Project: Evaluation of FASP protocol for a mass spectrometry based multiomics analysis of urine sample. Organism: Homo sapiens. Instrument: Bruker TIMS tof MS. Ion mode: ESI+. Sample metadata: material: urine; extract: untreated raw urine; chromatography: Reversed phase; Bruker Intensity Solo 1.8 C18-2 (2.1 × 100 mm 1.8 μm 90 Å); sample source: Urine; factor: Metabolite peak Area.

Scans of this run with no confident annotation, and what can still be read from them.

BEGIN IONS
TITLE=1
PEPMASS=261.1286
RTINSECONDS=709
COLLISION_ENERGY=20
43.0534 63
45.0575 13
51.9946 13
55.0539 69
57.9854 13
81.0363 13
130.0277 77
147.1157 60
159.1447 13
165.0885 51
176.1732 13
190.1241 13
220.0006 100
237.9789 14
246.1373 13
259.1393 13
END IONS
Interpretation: By mass alone: 55.0539 C4H7+, 43.0534 C3H7+.

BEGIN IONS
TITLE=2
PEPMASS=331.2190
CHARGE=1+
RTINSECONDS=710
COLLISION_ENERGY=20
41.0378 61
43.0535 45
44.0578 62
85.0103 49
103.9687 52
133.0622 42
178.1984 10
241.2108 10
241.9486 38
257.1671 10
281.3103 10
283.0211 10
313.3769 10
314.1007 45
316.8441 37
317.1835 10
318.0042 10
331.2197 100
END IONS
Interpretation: By mass alone: 43.0535 C3H7+, 41.0378 C3H5+.

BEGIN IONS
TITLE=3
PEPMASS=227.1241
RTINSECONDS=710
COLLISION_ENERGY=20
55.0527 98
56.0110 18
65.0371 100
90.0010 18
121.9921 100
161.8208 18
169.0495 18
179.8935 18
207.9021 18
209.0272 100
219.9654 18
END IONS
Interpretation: By mass alone: 55.0527 C4H7+.

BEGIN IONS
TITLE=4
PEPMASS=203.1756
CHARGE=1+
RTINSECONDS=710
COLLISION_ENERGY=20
46.9572 13
53.0377 71 C4H5+
55.0541 100 C4H7+
58.0740 13
66.0475 13
81.9543 13
91.0509 57
95.0826 66
105.0684 74 C8H9+ (C7H14 lost)
115.0528 56
116.0888 13
129.0689 59
147.1155 62 C11H15+ (C4H8 lost)
150.0777 13
161.1314 51 C12H17+ (C3H6 lost)
169.1967 13
201.0721 13
END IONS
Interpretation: Best ion formula, uncertain: C15H23+. May be an in-source fragment.

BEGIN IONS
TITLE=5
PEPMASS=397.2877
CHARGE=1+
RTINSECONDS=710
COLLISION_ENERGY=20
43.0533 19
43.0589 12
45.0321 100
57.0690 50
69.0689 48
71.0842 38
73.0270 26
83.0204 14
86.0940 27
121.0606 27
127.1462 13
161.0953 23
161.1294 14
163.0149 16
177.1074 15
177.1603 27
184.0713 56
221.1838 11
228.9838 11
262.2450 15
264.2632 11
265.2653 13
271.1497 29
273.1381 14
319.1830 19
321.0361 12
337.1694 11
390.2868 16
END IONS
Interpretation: By mass alone: 127.1462 C9H19+, 73.0270 C3H5O2+, 71.0842 C5H11+, 69.0689 C5H9+, 57.0690 C4H9+, 45.0321 C2H5O+, 43.0533 C3H7+. The spectrum may be mixed.

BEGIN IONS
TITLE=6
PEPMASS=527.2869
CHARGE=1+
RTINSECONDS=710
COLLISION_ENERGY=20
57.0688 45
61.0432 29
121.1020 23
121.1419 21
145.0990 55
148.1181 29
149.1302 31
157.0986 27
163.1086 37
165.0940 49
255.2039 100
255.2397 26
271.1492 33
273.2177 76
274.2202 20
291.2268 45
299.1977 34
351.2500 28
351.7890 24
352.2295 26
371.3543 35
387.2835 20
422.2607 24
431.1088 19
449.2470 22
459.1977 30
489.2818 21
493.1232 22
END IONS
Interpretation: By mass alone: 121.1020 C9H13+, 57.0688 C4H9+.

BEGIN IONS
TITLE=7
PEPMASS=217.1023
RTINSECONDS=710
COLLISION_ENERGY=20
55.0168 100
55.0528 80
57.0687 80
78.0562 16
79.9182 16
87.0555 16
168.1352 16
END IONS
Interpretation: By mass alone: 87.0555 C3H7N2O+, 78.0562 C2H8NO2+, 57.0687 C4H9+, 55.0528 C4H7+.

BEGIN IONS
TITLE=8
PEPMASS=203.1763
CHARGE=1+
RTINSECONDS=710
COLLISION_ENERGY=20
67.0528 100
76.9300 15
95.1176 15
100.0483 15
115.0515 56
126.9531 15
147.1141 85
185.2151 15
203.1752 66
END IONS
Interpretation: Neutral losses: C4H8 to 147.1141.

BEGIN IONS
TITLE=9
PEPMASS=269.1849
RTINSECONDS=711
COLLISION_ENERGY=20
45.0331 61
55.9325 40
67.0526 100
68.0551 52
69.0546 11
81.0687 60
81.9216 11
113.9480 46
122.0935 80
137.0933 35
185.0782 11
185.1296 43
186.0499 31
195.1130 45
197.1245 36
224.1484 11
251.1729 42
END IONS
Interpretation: Neutral losses: H2O to 251.1729. By mass alone: 45.0331 C2H5O+.

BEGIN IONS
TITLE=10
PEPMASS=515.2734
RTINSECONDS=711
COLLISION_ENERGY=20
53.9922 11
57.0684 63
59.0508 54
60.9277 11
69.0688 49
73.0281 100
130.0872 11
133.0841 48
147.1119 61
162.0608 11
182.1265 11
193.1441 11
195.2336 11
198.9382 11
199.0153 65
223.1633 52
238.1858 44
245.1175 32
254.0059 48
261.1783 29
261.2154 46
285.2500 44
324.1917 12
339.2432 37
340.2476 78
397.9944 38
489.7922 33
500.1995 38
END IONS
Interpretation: Neutral losses: C6H8O6 to 339.2432. By mass alone: 130.0872 C6H12NO2+, 73.0281 C3H5O2+, 69.0688 C5H9+, 57.0684 C4H9+.

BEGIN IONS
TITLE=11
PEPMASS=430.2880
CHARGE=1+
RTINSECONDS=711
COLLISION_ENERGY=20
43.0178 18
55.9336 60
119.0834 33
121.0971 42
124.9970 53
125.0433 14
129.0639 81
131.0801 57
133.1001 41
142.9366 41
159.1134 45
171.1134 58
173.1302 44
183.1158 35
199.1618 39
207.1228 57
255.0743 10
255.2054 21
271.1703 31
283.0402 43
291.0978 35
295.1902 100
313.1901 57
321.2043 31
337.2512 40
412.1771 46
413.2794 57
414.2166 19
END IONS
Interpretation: Best ion formula, uncertain: C26H40NO4+. A better scan would help confirm this. Some main peaks are unassigned, so the spectrum may be mixed.

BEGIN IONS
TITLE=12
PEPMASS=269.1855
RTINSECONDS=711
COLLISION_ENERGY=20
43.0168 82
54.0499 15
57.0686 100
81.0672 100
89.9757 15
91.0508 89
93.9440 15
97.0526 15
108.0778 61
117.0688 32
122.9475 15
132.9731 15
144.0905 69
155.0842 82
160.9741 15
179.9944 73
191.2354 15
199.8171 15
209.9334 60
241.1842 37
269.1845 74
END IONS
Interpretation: By mass alone: 57.0686 C4H9+, 43.0168 C2H3O+.

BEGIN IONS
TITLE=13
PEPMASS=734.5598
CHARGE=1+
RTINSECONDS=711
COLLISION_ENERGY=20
45.0324 16 C2H5O+
80.9826 3
109.0626 12 C7H9O+
135.0546 3
184.0710 100 C5H15NO4P+
184.9927 3
218.2740 3
223.1706 3
252.3155 3
288.6999 3
292.0976 25
333.1591 7
344.7298 3
353.0260 3
353.9775 3
376.4573 3
385.0136 3
402.0206 3
415.0706 3
448.1924 12
450.0003 3
472.9580 3
494.3185 8 C24H49NO7P+
526.2365 6
636.5223 6
653.2496 4
732.5400 23
734.5562 38
END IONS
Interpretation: A weak lead: PC 32:0, C40H80NO8P, [M+H]+.

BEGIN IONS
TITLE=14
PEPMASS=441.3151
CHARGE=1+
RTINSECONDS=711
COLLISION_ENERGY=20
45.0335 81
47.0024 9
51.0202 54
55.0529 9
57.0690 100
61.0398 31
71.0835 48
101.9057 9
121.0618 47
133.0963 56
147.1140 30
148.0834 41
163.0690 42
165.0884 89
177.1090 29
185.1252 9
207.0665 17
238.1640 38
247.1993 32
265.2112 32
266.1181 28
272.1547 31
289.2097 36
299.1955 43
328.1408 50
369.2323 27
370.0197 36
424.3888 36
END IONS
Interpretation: By mass alone: 71.0835 C5H11+, 57.0690 C4H9+, 55.0529 C4H7+, 45.0335 C2H5O+. The spectrum may be mixed.

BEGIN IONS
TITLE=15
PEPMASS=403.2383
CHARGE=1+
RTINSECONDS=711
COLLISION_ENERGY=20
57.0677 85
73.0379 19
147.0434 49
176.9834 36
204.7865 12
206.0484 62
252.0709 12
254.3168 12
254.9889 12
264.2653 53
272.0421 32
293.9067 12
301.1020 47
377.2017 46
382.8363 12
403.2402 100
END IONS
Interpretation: By mass alone: 73.0379 C2H5N2O+, 57.0677 C4H9+.

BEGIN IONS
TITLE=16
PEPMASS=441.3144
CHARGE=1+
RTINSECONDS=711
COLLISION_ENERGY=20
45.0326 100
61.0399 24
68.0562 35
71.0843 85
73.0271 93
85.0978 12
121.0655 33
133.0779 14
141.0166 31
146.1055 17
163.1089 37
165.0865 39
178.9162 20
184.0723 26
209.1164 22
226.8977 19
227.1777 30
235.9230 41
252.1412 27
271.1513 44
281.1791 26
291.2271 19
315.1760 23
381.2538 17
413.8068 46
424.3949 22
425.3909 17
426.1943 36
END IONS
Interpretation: By mass alone: 73.0271 C3H5O2+, 71.0843 C5H11+, 45.0326 C2H5O+.

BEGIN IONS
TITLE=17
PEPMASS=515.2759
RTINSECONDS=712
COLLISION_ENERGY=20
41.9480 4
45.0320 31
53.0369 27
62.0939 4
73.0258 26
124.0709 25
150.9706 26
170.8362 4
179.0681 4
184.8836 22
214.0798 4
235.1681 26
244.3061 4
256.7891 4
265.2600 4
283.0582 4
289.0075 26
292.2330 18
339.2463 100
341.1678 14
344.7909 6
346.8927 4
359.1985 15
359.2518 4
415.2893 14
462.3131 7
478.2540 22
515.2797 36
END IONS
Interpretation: Neutral losses: C6H8O6 to 339.2463. By mass alone: 45.0320 C2H5O+.

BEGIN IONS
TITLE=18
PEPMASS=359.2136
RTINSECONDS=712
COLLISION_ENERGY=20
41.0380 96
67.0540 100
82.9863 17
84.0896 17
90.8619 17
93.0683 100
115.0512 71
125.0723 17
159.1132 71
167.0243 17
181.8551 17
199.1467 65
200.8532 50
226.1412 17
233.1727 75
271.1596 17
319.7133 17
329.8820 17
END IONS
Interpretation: By mass alone: 41.0380 C3H5+. Tentative formulas, best first: C17H31N2O6+ 0.10.

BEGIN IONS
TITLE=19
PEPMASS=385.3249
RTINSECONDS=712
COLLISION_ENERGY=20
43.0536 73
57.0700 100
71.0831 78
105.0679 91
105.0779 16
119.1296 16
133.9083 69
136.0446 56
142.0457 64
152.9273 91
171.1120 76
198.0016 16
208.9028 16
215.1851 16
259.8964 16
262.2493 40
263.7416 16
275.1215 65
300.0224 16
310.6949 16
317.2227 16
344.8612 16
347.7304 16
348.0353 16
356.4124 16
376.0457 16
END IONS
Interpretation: By mass alone: 119.1296 C4H15N4+, 57.0700 C4H9+, 43.0536 C3H7+.
